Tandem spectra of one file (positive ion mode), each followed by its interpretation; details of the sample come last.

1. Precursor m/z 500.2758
120.9703; 90,
123.1126; 85,
147.1151; 91,
176.9922; 134 <C3H7NaO5P+>,
177.1613; 71,
191.1845; 69,
195.0013; 280,
212.9960; 83,
307.9697; 73,
337.2766; 399 <C21H37O3+ loss of C2H7NNaO4P>,
359.2673; 70,
361.2763; 78,
377.2678; 79 <C21H38NaO4+ loss of C2H6NO3P>,
439.2214; 134,
457.2334; 999 <C21H39NaO7P+ loss of C2H5N>,
458.2362; 311,
459.2394; 183,
500.2806; 186 <C23H44NNaO7P+ precursor>
Call: Likely the lipid LPE 18:2 (C23H44NO7P, [M+Na]+). Estimated probability 0.76. Retention 376 s.

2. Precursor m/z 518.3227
104.1119; 165,
146.9829; 112 <C2H5NaO4P+>,
184.0708; 136,
239.1291; 50 <C13H19O4+>,
254.0533; 64,
276.1089; 59,
292.8935; 53,
311.8520; 84,
311.9165; 52,
313.2737; 191 <C19H37O3+>,
314.2751; 113,
331.1761; 52,
337.2817; 56,
415.2148; 66,
459.2506; 999 <C21H41NaO7P+ loss of C3H9N>,
460.2538; 245,
479.3362; 54,
518.3271; 219 <C24H50NNaO7P+ precursor>
Call: Likely the lipid LPC 16:0 (C24H50NO7P, [M+Na]+). Estimated probability 0.90. Retention 391 s.

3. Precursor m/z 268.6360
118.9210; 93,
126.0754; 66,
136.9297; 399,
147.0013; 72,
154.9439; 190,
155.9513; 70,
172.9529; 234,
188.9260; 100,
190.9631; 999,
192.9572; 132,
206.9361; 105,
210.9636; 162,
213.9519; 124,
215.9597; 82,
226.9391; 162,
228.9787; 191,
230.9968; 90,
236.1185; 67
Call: Reads as inorganic or metal-containing ion. Estimated probability 0.65. Retention 399 s.

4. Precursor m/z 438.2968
98.9910; 29,
155.0113; 32,
266.2843; 999 <C18H36N+ loss of C3H9O6P>,
267.2883; 155,
268.2897; 26,
284.2935; 224,
285.2977; 38,
364.2606; 58,
420.2850; 29,
438.3019; 48 <C21H45NO6P+ precursor>
Call: Likely the lipid LPE O-16:1 (C21H44NO6P, [M+H]+). This scan alone may not settle the call. Estimated probability 0.71. Retention 399 s.

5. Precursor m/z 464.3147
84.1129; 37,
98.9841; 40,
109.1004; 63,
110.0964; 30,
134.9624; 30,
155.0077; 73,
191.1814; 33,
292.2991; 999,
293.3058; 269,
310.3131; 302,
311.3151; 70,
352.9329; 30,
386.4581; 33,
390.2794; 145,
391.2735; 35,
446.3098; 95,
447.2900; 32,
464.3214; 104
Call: Ion formula C23H47NO6P+; adduct and structure open. This scan alone may not settle the call. Retention 410 s.

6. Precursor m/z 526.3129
104.1090; 116,
105.1164; 25,
125.0005; 67 <C2H6O4P+>,
184.0730; 999 <C9H12O4+•>,
185.0787; 47,
186.0764; 32,
258.1101; 53 <C8H21NO6P+>,
341.3068; 302 <C21H41O3+ loss of C3H8NO6P>,
342.3079; 69,
354.2985; 32,
465.2324; 38,
506.3575; 42,
524.3669; 169
Call: Best ion formula, uncertain: C24H49NO9P+. Estimated probability 0.78. Retention 427 s.

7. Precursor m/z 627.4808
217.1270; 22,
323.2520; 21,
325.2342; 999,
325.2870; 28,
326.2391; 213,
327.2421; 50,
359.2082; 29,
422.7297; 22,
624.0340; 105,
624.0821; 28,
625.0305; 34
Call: Best ion formula, uncertain: C34H68NaO8+. This scan alone may not settle the call. Retention 435 s.

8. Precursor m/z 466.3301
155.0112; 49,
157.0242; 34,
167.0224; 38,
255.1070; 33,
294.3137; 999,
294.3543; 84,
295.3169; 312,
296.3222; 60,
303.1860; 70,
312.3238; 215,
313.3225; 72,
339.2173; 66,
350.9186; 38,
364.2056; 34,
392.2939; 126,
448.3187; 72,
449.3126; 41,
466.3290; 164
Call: Ion formula C23H49NO6P+; adduct and structure open. This scan alone may not settle the call. Retention 437 s.

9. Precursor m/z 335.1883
110.9778; 61,
131.0003; 98 <C4H4ClN2O+>,
140.9846; 89,
146.9749; 57,
148.0009; 53,
148.9532; 53,
149.0111; 75,
154.9999; 107,
165.0050; 112,
168.0033; 61,
172.9881; 64,
185.0071; 58,
189.0052; 119,
205.0523; 64,
317.1796; 858 <C19H26ClN2+ loss of H2O>,
318.1815; 240,
333.1519; 58,
335.1891; 999
Call: Best ion formula, uncertain: C19H28ClN2O+. Estimated probability 0.56. Retention 461 s.
Possible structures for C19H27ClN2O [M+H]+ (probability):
- 1-(6-chloroquinolin-8-yl)-2-(dibutylamino)ethanol, CCCCN(CCCC)CC(O)c1cc(Cl)cc2cccnc12, p=0.15
- something else, p=0.85

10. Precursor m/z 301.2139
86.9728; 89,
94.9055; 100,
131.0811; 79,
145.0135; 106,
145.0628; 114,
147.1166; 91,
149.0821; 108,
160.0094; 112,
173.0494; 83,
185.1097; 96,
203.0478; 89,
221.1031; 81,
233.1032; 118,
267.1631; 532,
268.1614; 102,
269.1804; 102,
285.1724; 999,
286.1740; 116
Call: Best ion formula, uncertain: C18H30NaO2+. This scan alone may not settle the call. Some main peaks are unassigned, so the spectrum may be mixed. Retention 462 s.

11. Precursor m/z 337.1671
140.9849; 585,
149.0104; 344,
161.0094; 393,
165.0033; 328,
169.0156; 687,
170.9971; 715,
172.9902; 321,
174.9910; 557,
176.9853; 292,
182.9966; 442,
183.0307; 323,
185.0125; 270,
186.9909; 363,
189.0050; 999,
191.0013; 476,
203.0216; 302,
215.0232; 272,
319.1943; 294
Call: Reads as metal adduct ion. Estimated probability 0.71. Retention 486 s.

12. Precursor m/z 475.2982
114.1301; 53,
115.9604; 48,
130.9999; 61,
201.9259; 45,
217.1500; 49,
251.0474; 999 <C12H12O4P+>,
251.1195; 63,
252.0516; 120,
276.0736; 56,
283.9946; 57,
307.1098; 941 <C16H20O4P+ loss of C12H24>,
308.1124; 98,
323.0799; 51,
363.1718; 656 <C20H28O4P+ loss of C8H16>,
364.1748; 124,
364.2093; 53,
390.2941; 45,
395.3253; 57
Call: Ion C28H44O4P+, likely [M+H]+ of C28H43O4P; structure open. Estimated probability 0.87. Retention 495 s.
Possible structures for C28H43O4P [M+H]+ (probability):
- bis(2,4-ditert-butylphenyl) hydrogen phosphate, CC(C)(C)c1ccc(OP(=O)(O)Oc2ccc(C(C)(C)C)cc2C(C)(C)C)c(C(C)(C)C)c1, p=0.30
- bis(2,6-ditert-butylphenyl) hydrogen phosphate, CC(C)(C)c1cccc(C(C)(C)C)c1OP(=O)(O)Oc1c(C(C)(C)C)cccc1C(C)(C)C, p=0.07
- CC(C)(C)CC(C)(C)c1ccc(OP(=O)(O)Oc2ccc(C(C)(C)CC(C)(C)C)cc2)cc1, p=0.04
- bis(3,5-ditert-butylphenyl) hydrogen phosphate, CC(C)(C)c1cc(OP(=O)(O)Oc2cc(C(C)(C)C)cc(C(C)(C)C)c2)cc(C(C)(C)C)c1, p=0.03
- something else, p=0.56

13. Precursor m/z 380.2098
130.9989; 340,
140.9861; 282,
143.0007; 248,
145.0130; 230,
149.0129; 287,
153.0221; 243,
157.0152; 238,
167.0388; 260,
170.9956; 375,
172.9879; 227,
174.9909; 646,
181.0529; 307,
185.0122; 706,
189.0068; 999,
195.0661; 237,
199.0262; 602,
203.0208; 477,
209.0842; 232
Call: Reads as metal adduct ion. Estimated probability 0.60. Retention 513 s.

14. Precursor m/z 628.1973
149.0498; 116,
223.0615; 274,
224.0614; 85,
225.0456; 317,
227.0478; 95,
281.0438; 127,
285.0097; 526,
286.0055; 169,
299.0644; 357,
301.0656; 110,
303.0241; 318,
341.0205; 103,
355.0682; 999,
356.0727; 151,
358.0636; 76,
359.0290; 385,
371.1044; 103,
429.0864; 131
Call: Reads as siloxane background ion. Estimated probability 0.95. Retention 542 s.

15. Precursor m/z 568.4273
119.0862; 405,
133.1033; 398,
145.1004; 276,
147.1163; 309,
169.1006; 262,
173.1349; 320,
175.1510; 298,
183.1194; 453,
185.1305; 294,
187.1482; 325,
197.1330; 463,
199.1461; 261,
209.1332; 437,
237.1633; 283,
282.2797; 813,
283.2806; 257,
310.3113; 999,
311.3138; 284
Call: Low-mass fragments fit 119.0862 C9H11+. Retention 550 s.

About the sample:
Sample origin: Homo sapiens
Instrument: maXis
Clinical group: healthy
Method: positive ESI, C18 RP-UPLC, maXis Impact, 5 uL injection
Extract: methanol-water (4:1)
Material: breast milk
Keywords: breast milk, GNPS, SEED CMI
MassIVE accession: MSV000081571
